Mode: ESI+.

{"spectrum": 1, "precursor_mz": 901.7225, "precursor_charge": "1+", "mass": [67.0551,69.0706,74.0972,79.0551,81.0707,82.0739,83.0862,88.1128,91.0549,91.9281,93.0704,95.0863,97.1018,102.1283,105.0706,107.0862,109.1017,119.0859,121.1015,123.1169,133.1018,135.1173,137.1325,147.1173,159.1166,161.1332,263.2381,367.3360,399.3633,403.3118,599.5052,600.5037,602.5162,621.4863,622.4896,901.7265], "rel": [17,6,16,5,21,2,3,5,3,3,6,16,3,7,4,3,8,3,4,5,4,3,3,2,4,3,3,5,5,4,9,4,3,11,3,100], "ann": ["C5H7+","C5H9+","","C6H7+","C6H9+","","C6H11+","","C7H7+","","C7H9+","C7H11+","C7H13+","","C8H9+","C8H11+","C8H13+","C9H11+","C9H13+","C9H15+","C10H13+","C10H15+","C10H17+","C11H15+","C12H15+","C12H17+","C18H31O+","","","","","","","","","C57H98NaO6+ (precursor)"]}
Result: Tentative composition C57H98NaO6+. tR 15.9 min.

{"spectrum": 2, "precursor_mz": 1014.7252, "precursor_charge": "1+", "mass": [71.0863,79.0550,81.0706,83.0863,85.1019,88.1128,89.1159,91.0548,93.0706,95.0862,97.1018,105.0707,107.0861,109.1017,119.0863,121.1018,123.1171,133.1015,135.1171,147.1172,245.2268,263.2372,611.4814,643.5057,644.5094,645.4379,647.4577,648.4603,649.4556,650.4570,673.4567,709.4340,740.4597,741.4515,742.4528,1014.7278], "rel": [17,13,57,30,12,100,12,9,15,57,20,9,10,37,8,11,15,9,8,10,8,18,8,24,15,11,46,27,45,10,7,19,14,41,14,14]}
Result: By mass alone: 147.1172 C11H15+, 135.1171 C10H15+, 133.1015 C10H13+, 123.1171 C9H15+, 121.1018 C9H13+, 119.0863 C9H11+, 109.1017 C8H13+, 107.0861 C8H11+, 105.0707 C8H9+, 97.1018 C7H13+, 95.0862 C7H11+, 93.0706 C7H9+, 91.0548 C7H7+, 88.1128 C5H14N+, 85.1019 C6H13+, 83.0863 C6H11+, 81.0706 C6H9+, 79.0550 C6H7+, 71.0863 C5H11+. No formula scored well. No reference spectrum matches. tR 15.9 min.

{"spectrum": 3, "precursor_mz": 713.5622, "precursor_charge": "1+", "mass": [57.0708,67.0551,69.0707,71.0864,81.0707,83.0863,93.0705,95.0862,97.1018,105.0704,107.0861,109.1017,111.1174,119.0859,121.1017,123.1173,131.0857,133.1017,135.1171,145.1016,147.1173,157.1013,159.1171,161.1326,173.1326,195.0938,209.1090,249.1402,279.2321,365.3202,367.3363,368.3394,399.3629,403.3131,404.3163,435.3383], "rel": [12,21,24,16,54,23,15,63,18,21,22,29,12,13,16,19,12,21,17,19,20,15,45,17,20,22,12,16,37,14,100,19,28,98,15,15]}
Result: By mass alone: 159.1171 C12H15+, 147.1173 C11H15+, 145.1016 C11H13+, 135.1171 C10H15+, 133.1017 C10H13+, 131.0857 C10H11+, 123.1173 C9H15+, 121.1017 C9H13+, 119.0859 C9H11+, 111.1174 C8H15+, 109.1017 C8H13+, 107.0861 C8H11+, 105.0704 C8H9+, 97.1018 C7H13+, 95.0862 C7H11+, 93.0705 C7H9+, 83.0863 C6H11+, 81.0707 C6H9+, 71.0864 C5H11+, 69.0707 C5H9+, 67.0551 C5H7+, 57.0708 C4H9+. No formula scored well. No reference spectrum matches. tR 15.9 min.

{"spectrum": 4, "precursor_mz": 202.1222, "precursor_charge": "1+", "mass": [102.0920,145.0885,159.0112,173.0836,174.0915,175.0950,202.1228], "rel": [1,1,1,1,39,4,100], "ann": ["","","","","C11H12NO+ loss of C2H4","","C13H16NO+ (precursor)"]}
Result: [M+H]+ of C13H15NO; best candidate, uncertain: 6-ethoxy-2,4-dimethylquinoline, CCOc1ccc2nc(C)cc(C)c2c1. tR 15.9 min.
Possible structures for C13H15NO [M+H]+ (probability): 0.66 6-ethoxy-2,4-dimethylquinoline, CCOc1ccc2nc(C)cc(C)c2c1 | 0.34 other

{"spectrum": 5, "precursor_mz": 925.7208, "precursor_charge": "1+", "mass": [67.0551,68.0584,69.0707,71.0863,74.0608,74.0972,79.0550,81.0706,82.0739,83.0862,91.0549,91.9310,93.0706,95.0862,96.0895,97.1018,102.8606,105.0705,107.0861,109.1017,119.0860,121.1017,123.1172,131.0858,133.1016,135.1175,184.0741,575.5069,600.5080,601.5128,626.5222,627.5286,628.5325,645.4838,851.7098,925.7263], "rel": [26,4,8,6,8,58,12,27,4,6,10,4,13,25,5,4,5,6,8,10,5,6,5,4,3,4,4,3,7,7,8,13,5,4,4,100], "ann": ["C5H7+","","C5H9+","C5H11+","","","C6H7+","C6H9+","","C6H11+","C7H7+","","C7H9+","C7H11+","","C7H13+","","C8H9+","C8H11+","C8H13+","C9H11+","C9H13+","C9H15+","C10H11+","C10H13+","C10H15+","","","","","","","","C41H66NaO4+","","C59H98NaO6+ (precursor)"]}
Result: Ion formula C59H98NaO6+; adduct and structure open. Class: Glycerolipids. This scan alone may not settle the call. tR 15.9 min.

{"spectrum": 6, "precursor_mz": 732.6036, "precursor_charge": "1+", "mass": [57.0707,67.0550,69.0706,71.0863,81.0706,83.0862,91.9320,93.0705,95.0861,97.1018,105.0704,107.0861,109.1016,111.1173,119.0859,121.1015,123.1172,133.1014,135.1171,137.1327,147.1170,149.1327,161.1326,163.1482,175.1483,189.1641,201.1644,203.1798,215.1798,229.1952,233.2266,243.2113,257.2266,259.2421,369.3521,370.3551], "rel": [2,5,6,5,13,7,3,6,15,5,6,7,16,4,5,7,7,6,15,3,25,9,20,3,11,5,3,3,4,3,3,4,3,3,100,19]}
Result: By mass alone: 149.1327 C11H17+, 147.1170 C11H15+, 135.1171 C10H15+, 133.1014 C10H13+, 123.1172 C9H15+, 121.1015 C9H13+, 109.1016 C8H13+, 107.0861 C8H11+, 105.0704 C8H9+, 97.1018 C7H13+, 95.0861 C7H11+, 93.0705 C7H9+, 83.0862 C6H11+, 81.0706 C6H9+, 69.0706 C5H9+. No formula scored well. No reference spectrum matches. tR 16.0 min.

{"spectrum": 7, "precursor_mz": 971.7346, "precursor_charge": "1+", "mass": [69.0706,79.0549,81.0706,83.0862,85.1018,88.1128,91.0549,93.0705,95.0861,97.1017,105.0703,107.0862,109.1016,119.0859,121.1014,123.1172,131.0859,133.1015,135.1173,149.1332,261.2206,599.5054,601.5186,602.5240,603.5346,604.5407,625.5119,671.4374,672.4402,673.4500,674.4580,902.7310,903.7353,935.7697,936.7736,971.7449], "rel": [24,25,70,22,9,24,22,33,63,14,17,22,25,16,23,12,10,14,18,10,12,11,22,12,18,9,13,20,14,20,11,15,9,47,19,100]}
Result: By mass alone: 149.1332 C11H17+, 135.1173 C10H15+, 133.1015 C10H13+, 131.0859 C10H11+, 123.1172 C9H15+, 121.1014 C9H13+, 119.0859 C9H11+, 109.1016 C8H13+, 107.0862 C8H11+, 105.0703 C8H9+, 97.1017 C7H13+, 95.0861 C7H11+, 93.0705 C7H9+, 91.0549 C7H7+, 88.1128 C5H14N+, 85.1018 C6H13+, 83.0862 C6H11+, 81.0706 C6H9+, 79.0549 C6H7+, 69.0706 C5H9+. No formula scored well. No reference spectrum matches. tR 16.0 min.

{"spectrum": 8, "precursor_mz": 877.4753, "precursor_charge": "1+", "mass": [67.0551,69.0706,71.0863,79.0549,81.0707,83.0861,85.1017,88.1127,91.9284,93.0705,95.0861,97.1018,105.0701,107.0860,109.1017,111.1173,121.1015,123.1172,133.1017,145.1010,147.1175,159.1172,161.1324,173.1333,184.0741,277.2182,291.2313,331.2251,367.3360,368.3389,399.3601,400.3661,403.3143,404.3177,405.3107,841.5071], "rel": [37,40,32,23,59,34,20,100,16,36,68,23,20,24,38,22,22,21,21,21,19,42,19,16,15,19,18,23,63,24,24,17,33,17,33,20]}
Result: Precursor loses HCl to 841.5071. By mass alone: 173.1333 C13H17+, 159.1172 C12H15+, 147.1175 C11H15+, 133.1017 C10H13+, 123.1172 C9H15+, 121.1015 C9H13+, 111.1173 C8H15+, 109.1017 C8H13+, 107.0860 C8H11+, 105.0701 C8H9+, 97.1018 C7H13+, 95.0861 C7H11+, 93.0705 C7H9+, 88.1127 C5H14N+, 85.1017 C6H13+, 83.0861 C6H11+, 81.0707 C6H9+, 79.0549 C6H7+, 71.0863 C5H11+, 69.0706 C5H9+, 67.0551 C5H7+. No formula scored well. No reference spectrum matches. tR 16.0 min.

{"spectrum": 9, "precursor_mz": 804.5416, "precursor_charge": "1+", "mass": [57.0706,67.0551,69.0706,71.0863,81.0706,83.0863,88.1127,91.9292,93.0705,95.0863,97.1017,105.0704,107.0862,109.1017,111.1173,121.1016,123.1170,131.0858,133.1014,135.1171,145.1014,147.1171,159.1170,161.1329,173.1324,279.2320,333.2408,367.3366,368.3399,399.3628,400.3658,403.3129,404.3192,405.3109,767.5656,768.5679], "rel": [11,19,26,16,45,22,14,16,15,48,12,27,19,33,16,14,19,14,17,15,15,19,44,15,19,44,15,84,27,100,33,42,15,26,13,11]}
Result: Precursor loses HCl to 768.5679. By mass alone: 161.1329 C12H17+, 147.1171 C11H15+, 145.1014 C11H13+, 135.1171 C10H15+, 133.1014 C10H13+, 131.0858 C10H11+, 123.1170 C9H15+, 121.1016 C9H13+, 111.1173 C8H15+, 109.1017 C8H13+, 107.0862 C8H11+, 105.0704 C8H9+, 97.1017 C7H13+, 95.0863 C7H11+, 93.0705 C7H9+, 88.1127 C5H14N+, 83.0863 C6H11+, 81.0706 C6H9+, 71.0863 C5H11+, 69.0706 C5H9+, 67.0551 C5H7+, 57.0706 C4H9+. No formula scored well. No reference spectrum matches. tR 16.0 min.

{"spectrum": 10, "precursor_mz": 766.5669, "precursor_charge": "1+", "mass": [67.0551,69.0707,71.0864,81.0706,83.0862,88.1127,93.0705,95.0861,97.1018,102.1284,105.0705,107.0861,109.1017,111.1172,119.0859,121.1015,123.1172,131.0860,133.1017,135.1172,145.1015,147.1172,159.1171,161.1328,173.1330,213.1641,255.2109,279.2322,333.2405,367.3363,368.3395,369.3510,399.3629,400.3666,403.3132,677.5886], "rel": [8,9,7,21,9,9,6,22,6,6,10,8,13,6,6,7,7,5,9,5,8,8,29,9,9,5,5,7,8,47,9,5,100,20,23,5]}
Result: By mass alone: 173.1330 C13H17+, 161.1328 C12H17+, 159.1171 C12H15+, 147.1172 C11H15+, 145.1015 C11H13+, 133.1017 C10H13+, 131.0860 C10H11+, 123.1172 C9H15+, 121.1015 C9H13+, 119.0859 C9H11+, 111.1172 C8H15+, 109.1017 C8H13+, 107.0861 C8H11+, 105.0705 C8H9+, 102.1284 C6H16N+, 97.1018 C7H13+, 95.0861 C7H11+, 93.0705 C7H9+, 88.1127 C5H14N+, 83.0862 C6H11+, 81.0706 C6H9+, 71.0864 C5H11+, 69.0707 C5H9+, 67.0551 C5H7+. No formula scored well. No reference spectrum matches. tR 16.0 min.

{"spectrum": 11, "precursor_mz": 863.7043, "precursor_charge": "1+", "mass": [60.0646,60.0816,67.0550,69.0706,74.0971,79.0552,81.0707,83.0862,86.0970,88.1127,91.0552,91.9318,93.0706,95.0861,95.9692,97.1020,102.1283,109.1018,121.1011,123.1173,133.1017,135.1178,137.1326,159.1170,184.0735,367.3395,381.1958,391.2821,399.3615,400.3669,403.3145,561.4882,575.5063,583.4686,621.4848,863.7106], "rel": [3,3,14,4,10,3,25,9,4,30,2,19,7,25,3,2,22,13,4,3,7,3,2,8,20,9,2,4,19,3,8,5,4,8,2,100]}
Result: By mass alone: 137.1326 C10H17+, 135.1178 C10H15+, 133.1017 C10H13+, 123.1173 C9H15+, 109.1018 C8H13+, 102.1283 C6H16N+, 97.1020 C7H13+, 95.0861 C7H11+, 93.0706 C7H9+, 91.0552 C7H7+, 88.1127 C5H14N+, 86.0970 C5H12N+, 83.0862 C6H11+, 81.0707 C6H9+, 79.0552 C6H7+, 74.0971 C4H12N+, 69.0706 C5H9+, 67.0550 C5H7+, 60.0816 C3H10N+. No formula scored well. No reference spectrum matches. tR 16.0 min.

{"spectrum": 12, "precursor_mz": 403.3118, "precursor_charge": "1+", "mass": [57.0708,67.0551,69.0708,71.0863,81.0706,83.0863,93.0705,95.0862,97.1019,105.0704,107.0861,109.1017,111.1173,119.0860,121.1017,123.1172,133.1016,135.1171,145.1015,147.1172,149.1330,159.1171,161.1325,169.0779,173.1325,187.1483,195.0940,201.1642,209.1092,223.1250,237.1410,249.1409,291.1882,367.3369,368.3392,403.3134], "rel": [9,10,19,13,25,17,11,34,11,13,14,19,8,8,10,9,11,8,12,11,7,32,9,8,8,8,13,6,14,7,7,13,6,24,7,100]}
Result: Precursor loses HCl to 367.3369. By mass alone: 159.1171 C12H15+, 149.1330 C11H17+, 147.1172 C11H15+, 145.1015 C11H13+, 135.1171 C10H15+, 133.1016 C10H13+, 123.1172 C9H15+, 121.1017 C9H13+, 119.0860 C9H11+, 111.1173 C8H15+, 109.1017 C8H13+, 107.0861 C8H11+, 105.0704 C8H9+, 97.1019 C7H13+, 95.0862 C7H11+, 93.0705 C7H9+, 83.0863 C6H11+, 81.0706 C6H9+, 71.0863 C5H11+, 69.0708 C5H9+, 67.0551 C5H7+, 57.0708 C4H9+. Candidate ion formulas, none certain: C28H39N2+ 0.18. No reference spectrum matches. tR 16.0 min.

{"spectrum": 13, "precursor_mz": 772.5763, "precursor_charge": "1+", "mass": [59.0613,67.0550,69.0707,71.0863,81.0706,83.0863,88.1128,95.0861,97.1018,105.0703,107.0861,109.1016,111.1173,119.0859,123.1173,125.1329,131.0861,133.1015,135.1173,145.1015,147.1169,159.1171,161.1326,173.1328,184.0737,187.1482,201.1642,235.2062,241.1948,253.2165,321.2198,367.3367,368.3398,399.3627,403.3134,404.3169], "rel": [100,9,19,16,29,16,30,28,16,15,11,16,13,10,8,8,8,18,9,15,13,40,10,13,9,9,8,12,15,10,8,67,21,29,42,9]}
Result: By mass alone: 159.1171 C12H15+, 145.1015 C11H13+, 135.1173 C10H15+, 133.1015 C10H13+, 131.0861 C10H11+, 125.1329 C9H17+, 123.1173 C9H15+, 119.0859 C9H11+, 111.1173 C8H15+, 109.1016 C8H13+, 107.0861 C8H11+, 105.0703 C8H9+, 97.1018 C7H13+, 95.0861 C7H11+, 88.1128 C5H14N+, 83.0863 C6H11+, 81.0706 C6H9+, 71.0863 C5H11+, 69.0707 C5H9+, 67.0550 C5H7+, 59.0613 C2H7N2+. No formula scored well. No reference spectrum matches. tR 16.0 min.

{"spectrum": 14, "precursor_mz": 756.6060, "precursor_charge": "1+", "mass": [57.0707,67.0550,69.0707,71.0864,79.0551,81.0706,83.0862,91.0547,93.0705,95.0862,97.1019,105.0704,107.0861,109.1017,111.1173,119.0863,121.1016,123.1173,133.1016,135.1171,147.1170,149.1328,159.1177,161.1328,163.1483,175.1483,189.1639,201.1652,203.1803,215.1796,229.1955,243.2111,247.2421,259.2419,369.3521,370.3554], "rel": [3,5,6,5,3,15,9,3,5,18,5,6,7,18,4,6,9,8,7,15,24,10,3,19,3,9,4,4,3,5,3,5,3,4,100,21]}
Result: By mass alone: 161.1328 C12H17+, 149.1328 C11H17+, 147.1170 C11H15+, 135.1171 C10H15+, 133.1016 C10H13+, 123.1173 C9H15+, 121.1016 C9H13+, 119.0863 C9H11+, 109.1017 C8H13+, 107.0861 C8H11+, 105.0704 C8H9+, 95.0862 C7H11+, 93.0705 C7H9+, 83.0862 C6H11+, 81.0706 C6H9+, 71.0864 C5H11+, 69.0707 C5H9+, 67.0550 C5H7+. No formula scored well. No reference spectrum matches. tR 16.1 min.

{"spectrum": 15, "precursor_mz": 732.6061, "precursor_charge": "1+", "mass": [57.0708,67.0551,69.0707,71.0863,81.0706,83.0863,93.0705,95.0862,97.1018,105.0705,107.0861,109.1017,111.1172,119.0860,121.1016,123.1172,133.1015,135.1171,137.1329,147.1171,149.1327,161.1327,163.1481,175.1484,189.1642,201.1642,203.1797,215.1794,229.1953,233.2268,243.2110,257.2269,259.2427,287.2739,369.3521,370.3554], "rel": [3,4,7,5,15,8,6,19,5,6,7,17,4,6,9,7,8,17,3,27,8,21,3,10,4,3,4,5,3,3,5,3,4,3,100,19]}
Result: By mass alone: 149.1327 C11H17+, 147.1171 C11H15+, 135.1171 C10H15+, 133.1015 C10H13+, 123.1172 C9H15+, 121.1016 C9H13+, 119.0860 C9H11+, 109.1017 C8H13+, 107.0861 C8H11+, 105.0705 C8H9+, 95.0862 C7H11+, 93.0705 C7H9+, 83.0863 C6H11+, 81.0706 C6H9+, 71.0863 C5H11+, 69.0707 C5H9+. Candidate ion formulas, none certain: C52H78NO+ 0.08. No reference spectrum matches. tR 16.1 min.

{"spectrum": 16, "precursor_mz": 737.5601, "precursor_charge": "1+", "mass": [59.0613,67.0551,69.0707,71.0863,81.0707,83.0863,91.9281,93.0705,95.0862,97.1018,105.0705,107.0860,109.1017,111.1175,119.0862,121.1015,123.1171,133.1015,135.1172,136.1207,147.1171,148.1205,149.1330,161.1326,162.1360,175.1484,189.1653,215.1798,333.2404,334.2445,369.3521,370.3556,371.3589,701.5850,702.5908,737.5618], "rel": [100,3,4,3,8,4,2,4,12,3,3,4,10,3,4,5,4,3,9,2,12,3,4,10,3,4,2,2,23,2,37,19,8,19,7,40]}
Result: Precursor loses HCl to 701.5850. By mass alone: 147.1171 C11H15+, 135.1172 C10H15+, 109.1017 C8H13+, 95.0862 C7H11+, 81.0707 C6H9+, 59.0613 C2H7N2+. No formula scored well. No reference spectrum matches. tR 16.1 min.

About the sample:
Species: Homo sapiens
Mass spectrometer: Q-Exactive
Preparation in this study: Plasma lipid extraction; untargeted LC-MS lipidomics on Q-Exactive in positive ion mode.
Method: positive mode LC-MS, Q-Exactive
Clinical group: normal control
Material: plasma
Title: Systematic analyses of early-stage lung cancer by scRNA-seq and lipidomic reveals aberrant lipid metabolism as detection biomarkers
